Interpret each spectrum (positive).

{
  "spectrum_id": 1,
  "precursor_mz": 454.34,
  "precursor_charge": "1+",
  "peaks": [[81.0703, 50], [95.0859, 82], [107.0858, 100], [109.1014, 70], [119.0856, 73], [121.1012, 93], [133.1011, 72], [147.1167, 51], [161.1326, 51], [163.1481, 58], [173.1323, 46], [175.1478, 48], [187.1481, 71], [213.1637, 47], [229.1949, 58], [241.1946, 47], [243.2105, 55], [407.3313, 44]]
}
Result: Composition C30H45O3+; not identified further. The selected precursor is its M+1 isotope peak. Estimated probability 0.93. Observed at 4.7 min.

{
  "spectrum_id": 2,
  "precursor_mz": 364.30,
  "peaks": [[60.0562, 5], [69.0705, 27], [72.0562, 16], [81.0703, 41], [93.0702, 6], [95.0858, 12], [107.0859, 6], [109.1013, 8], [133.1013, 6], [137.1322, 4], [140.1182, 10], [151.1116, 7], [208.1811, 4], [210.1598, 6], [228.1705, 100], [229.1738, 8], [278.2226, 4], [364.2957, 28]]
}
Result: By mass alone: 140.1182 C7H14N3+, 133.1013 C10H13+, 109.1013 C8H13+, 107.0859 C8H11+, 95.0858 C7H11+, 93.0702 C7H9+, 81.0703 C6H9+, 69.0705 C5H9+. No confident formula. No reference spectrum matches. Observed at 4.7 min.

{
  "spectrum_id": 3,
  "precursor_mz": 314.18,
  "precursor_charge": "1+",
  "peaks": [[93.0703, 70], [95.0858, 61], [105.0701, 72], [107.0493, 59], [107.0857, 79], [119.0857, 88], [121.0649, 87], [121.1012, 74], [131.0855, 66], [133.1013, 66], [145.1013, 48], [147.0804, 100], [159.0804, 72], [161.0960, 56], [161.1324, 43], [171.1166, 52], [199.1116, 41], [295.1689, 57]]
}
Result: By mass alone: 161.1324 C12H17+, 133.1013 C10H13+, 121.0649 C8H9O+, 119.0857 C9H11+, 107.0857 C8H11+, 107.0493 C7H7O+, 105.0701 C8H9+, 95.0858 C7H11+, 93.0703 C7H9+. No confident formula. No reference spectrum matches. Observed at 4.7 min.

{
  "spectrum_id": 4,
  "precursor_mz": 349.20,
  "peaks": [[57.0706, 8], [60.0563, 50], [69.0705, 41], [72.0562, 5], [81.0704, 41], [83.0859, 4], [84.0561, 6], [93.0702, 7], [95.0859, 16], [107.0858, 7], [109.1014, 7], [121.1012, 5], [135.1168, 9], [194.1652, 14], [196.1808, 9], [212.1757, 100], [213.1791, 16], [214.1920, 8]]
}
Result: By mass alone: 109.1014 C8H13+, 107.0858 C8H11+, 95.0859 C7H11+, 93.0702 C7H9+, 81.0704 C6H9+, 69.0705 C5H9+, 57.0706 C4H9+. No confident formula. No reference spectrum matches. Observed at 4.7 min.

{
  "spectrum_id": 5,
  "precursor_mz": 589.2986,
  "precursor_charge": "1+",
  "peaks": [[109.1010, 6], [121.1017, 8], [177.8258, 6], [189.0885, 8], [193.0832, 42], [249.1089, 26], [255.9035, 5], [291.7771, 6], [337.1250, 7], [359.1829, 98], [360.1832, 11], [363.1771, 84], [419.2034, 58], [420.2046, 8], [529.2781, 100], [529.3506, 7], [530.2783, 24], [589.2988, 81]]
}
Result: By mass alone: 109.1010 C8H13+. No confident formula. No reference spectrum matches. Observed at 4.7 min.

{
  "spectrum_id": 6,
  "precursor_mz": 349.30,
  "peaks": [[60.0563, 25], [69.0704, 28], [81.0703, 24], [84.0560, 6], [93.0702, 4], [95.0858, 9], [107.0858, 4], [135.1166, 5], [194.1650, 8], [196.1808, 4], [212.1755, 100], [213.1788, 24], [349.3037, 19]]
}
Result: By mass alone: 95.0858 C7H11+, 84.0560 C3H6N3+, 81.0703 C6H9+, 69.0704 C5H9+. No confident formula. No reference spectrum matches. Observed at 4.7 min.

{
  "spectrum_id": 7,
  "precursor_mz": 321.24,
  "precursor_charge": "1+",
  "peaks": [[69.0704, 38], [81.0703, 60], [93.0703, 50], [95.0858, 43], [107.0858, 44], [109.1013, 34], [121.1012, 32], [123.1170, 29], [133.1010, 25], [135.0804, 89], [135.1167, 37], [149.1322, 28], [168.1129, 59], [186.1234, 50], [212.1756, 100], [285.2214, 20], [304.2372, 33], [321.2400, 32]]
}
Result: By mass alone: 168.1129 C8H14N3O+, 123.1170 C9H15+, 109.1013 C8H13+, 107.0858 C8H11+, 95.0858 C7H11+, 93.0703 C7H9+, 81.0703 C6H9+, 69.0704 C5H9+. No confident formula. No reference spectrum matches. Observed at 4.7 min.

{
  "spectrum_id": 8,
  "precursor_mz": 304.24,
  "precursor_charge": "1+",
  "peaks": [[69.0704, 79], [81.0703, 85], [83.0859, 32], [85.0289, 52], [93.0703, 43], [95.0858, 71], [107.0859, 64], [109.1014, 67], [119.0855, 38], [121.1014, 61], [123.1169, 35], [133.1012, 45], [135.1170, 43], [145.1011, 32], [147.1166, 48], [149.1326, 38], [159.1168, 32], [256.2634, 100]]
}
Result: By mass alone: 159.1168 C12H15+, 149.1326 C11H17+, 147.1166 C11H15+, 145.1011 C11H13+, 133.1012 C10H13+, 123.1169 C9H15+, 119.0855 C9H11+, 109.1014 C8H13+, 107.0859 C8H11+, 95.0858 C7H11+, 93.0703 C7H9+, 85.0289 C4H5O2+, 83.0859 C6H11+, 81.0703 C6H9+, 69.0704 C5H9+. No confident formula. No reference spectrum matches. Observed at 4.7 min.

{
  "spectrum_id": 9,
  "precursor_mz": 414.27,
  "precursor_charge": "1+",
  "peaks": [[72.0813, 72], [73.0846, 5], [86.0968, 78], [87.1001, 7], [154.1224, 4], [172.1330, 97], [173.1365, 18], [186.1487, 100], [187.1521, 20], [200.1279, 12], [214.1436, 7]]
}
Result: Tentative composition C21H37N2O6+. The selected precursor is its M+1 isotope peak. Estimated probability 0.56. Observed at 4.8 min.

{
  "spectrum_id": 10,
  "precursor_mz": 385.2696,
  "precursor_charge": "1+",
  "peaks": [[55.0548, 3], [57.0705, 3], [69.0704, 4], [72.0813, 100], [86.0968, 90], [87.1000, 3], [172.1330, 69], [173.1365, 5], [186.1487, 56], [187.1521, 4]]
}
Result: By mass alone: 86.0968 C5H12N+, 72.0813 C4H10N+. Possible markers: 86.0968 (leucine or isoleucine immonium). No confident formula. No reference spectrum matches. Observed at 4.8 min.

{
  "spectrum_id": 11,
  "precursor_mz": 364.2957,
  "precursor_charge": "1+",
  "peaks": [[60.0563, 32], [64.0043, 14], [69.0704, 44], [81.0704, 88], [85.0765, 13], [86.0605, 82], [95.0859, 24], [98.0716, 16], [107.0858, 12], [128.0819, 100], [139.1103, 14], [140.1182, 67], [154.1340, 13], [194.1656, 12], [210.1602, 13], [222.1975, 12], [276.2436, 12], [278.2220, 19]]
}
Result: By mass alone: 154.1340 C8H16N3+, 140.1182 C7H14N3+, 128.0819 C5H10N3O+, 107.0858 C8H11+, 98.0716 C4H8N3+, 95.0859 C7H11+, 86.0605 C4H8NO+, 85.0765 C4H9N2+, 81.0704 C6H9+, 69.0704 C5H9+. No confident formula. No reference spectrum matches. Observed at 4.8 min.

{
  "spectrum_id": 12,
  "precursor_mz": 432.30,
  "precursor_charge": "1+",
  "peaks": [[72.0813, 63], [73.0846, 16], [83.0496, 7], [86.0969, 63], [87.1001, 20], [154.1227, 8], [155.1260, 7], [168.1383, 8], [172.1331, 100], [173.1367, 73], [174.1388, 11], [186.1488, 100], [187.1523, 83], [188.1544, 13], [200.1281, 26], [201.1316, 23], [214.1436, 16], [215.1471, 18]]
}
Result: By mass alone: 154.1227 C9H16NO+, 86.0969 C5H12N+, 83.0496 C5H7O+, 72.0813 C4H10N+. Possible markers: 86.0969 (leucine or isoleucine immonium). No confident formula. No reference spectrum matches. Observed at 4.8 min.

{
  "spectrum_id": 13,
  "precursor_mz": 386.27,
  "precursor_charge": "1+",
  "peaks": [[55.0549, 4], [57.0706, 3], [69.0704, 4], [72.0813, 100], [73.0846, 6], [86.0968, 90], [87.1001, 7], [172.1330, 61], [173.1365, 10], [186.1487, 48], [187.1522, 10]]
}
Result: By mass alone: 86.0968 C5H12N+, 72.0813 C4H10N+. Possible markers: 86.0968 (leucine or isoleucine immonium). No confident formula. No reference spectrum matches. Observed at 4.8 min.

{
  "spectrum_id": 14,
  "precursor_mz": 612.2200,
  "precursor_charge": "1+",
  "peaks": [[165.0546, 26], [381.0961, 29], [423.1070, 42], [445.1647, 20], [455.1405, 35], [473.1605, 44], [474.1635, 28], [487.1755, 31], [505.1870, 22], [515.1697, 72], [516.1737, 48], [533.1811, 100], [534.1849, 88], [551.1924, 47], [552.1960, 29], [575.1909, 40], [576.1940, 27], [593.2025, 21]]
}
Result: No confident formula. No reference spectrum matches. Observed at 4.8 min.

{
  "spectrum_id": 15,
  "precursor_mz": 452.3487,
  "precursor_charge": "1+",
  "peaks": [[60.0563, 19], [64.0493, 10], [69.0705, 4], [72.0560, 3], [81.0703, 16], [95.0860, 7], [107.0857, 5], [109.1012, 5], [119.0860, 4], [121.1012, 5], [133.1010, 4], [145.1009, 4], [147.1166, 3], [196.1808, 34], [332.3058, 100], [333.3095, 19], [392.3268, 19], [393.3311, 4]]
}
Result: By mass alone: 95.0860 C7H11+, 81.0703 C6H9+. No confident formula. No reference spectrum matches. Observed at 4.8 min.

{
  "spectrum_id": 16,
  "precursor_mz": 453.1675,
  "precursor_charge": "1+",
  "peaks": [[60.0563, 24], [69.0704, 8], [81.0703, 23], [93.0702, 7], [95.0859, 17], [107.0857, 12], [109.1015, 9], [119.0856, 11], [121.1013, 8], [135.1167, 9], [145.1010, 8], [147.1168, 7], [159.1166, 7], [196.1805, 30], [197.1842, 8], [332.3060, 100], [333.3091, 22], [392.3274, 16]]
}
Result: By mass alone: 159.1166 C12H15+, 147.1168 C11H15+, 145.1010 C11H13+, 119.0856 C9H11+, 109.1015 C8H13+, 107.0857 C8H11+, 95.0859 C7H11+, 93.0702 C7H9+, 81.0703 C6H9+, 69.0704 C5H9+. No confident formula. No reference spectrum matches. Observed at 4.8 min.

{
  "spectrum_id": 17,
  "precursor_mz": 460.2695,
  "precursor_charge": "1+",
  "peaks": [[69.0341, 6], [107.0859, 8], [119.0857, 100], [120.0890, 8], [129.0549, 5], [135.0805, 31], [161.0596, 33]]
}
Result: By mass alone: 135.0805 C9H11O+, 119.0857 C9H11+, 107.0859 C8H11+, 69.0341 C4H5O+. No confident formula. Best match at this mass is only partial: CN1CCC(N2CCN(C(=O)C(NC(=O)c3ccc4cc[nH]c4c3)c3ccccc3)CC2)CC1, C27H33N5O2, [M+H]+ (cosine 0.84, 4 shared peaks). Observed at 4.8 min.

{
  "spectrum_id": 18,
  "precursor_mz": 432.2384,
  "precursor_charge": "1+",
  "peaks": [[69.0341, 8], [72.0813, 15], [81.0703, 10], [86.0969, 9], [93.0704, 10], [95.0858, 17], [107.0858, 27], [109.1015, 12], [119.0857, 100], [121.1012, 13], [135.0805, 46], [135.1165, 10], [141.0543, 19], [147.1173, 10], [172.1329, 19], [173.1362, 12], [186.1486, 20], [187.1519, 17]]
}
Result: By mass alone: 147.1173 C11H15+, 135.0805 C9H11O+, 119.0857 C9H11+, 109.1015 C8H13+, 107.0858 C8H11+, 95.0858 C7H11+, 93.0704 C7H9+, 86.0969 C5H12N+, 81.0703 C6H9+, 72.0813 C4H10N+, 69.0341 C4H5O+. No confident formula. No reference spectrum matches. Observed at 4.9 min.

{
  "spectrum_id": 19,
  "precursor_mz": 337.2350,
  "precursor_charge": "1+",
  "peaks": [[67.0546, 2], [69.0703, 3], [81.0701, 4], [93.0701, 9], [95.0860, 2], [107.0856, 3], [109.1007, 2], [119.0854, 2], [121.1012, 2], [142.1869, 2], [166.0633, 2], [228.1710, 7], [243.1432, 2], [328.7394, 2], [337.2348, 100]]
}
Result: By mass alone: 119.0854 C9H11+, 109.1007 C8H13+, 107.0856 C8H11+, 95.0860 C7H11+, 93.0701 C7H9+, 81.0701 C6H9+, 69.0703 C5H9+, 67.0546 C5H7+. No confident formula. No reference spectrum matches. Observed at 4.9 min.

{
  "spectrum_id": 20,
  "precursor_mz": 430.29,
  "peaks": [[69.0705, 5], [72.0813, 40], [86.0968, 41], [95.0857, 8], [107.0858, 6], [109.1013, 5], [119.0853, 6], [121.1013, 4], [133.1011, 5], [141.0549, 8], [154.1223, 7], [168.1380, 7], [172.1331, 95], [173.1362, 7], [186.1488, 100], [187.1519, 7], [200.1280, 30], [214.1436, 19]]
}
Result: By mass alone: 141.0549 C7H9O3+, 119.0853 C9H11+, 107.0858 C8H11+, 95.0857 C7H11+, 86.0968 C5H12N+, 72.0813 C4H10N+. Possible markers: 86.0968 (leucine or isoleucine immonium). No confident formula. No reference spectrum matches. Observed at 4.9 min.

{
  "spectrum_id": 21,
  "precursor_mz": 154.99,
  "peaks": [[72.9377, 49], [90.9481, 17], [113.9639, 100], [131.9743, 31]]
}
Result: Likely inorganic or metal-containing ion. Estimated probability 0.80. Observed at 4.9 min.

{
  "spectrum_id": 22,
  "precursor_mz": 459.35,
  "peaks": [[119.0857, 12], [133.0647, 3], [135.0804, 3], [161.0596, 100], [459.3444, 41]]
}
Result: By mass alone: 119.0857 C9H11+. No confident formula. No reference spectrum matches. Observed at 4.9 min.

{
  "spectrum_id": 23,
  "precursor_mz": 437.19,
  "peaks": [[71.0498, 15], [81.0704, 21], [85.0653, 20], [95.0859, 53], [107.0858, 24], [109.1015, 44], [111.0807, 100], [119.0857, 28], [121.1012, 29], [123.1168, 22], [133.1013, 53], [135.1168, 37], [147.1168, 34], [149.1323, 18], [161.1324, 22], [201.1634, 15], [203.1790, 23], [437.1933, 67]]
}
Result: By mass alone: 161.1324 C12H17+, 149.1323 C11H17+, 147.1168 C11H15+, 133.1013 C10H13+, 123.1168 C9H15+, 119.0857 C9H11+, 111.0807 C7H11O+, 109.1015 C8H13+, 107.0858 C8H11+, 95.0859 C7H11+, 85.0653 C5H9O+, 81.0704 C6H9+, 71.0498 C4H7O+. No confident formula. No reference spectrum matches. Observed at 4.9 min.

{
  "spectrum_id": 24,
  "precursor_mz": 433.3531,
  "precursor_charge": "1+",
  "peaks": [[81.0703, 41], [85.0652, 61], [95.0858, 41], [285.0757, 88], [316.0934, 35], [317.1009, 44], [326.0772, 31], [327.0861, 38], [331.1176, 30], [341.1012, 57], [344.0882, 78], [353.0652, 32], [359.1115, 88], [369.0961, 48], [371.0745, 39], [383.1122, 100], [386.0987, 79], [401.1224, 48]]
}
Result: By mass alone: 95.0858 C7H11+, 85.0652 C5H9O+, 81.0703 C6H9+. No confident formula. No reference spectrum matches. Observed at 4.9 min.

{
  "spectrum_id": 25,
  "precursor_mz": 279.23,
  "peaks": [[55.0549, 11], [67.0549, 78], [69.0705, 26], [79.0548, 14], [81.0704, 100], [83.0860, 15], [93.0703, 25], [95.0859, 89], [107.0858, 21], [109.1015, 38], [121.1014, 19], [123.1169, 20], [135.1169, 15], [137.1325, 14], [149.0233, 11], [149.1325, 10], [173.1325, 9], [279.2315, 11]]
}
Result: By mass alone: 149.1325 C11H17+, 137.1325 C10H17+, 123.1169 C9H15+, 83.0860 C6H11+, 79.0548 C6H7+, 69.0705 C5H9+, 67.0549 C5H7+, 55.0549 C4H7+. No confident formula. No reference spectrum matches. Observed at 4.9 min.

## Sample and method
Source: Euphorbiaceae
Mass spectrometer: Q-Exactive Plus
Preparation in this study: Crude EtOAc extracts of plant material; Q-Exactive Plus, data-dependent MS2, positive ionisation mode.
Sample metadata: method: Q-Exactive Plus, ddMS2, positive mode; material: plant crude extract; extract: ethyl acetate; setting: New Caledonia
Study: New Caledonian Euphorbiaceae part1
Tags: euphorbiaceae, new-caledonia
